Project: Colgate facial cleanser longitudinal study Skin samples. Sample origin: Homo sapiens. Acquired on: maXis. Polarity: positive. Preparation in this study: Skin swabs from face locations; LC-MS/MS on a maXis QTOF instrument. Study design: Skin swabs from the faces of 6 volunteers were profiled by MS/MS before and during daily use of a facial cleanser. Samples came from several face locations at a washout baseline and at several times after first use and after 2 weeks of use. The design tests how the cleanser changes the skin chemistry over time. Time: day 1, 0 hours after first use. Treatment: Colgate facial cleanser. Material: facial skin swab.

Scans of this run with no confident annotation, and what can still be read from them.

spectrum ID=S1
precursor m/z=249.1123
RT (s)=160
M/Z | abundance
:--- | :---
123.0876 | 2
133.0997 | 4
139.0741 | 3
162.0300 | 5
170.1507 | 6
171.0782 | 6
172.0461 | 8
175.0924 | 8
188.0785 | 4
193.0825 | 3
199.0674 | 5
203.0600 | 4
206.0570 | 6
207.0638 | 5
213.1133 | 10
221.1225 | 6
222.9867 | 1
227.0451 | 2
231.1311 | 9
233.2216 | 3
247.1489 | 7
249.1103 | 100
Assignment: Best ion formula, uncertain: C14H17O4+. This scan alone may not settle the call.

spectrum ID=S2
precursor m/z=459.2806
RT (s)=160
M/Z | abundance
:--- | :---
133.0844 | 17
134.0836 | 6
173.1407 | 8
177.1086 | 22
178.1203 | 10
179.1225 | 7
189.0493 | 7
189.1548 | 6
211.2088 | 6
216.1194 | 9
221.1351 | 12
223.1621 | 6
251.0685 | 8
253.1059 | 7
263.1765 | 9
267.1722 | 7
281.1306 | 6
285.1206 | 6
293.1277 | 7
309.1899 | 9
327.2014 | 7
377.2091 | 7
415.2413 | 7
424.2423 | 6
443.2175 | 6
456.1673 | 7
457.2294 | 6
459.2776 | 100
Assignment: Ion formula C20H43O11+; adduct and structure open. This scan alone may not settle the call.

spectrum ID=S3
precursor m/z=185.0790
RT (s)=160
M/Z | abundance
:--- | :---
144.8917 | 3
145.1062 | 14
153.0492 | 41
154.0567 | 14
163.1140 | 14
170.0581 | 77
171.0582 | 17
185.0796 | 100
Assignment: Best ion formula, uncertain: C9H13O4+. This scan alone may not settle the call.
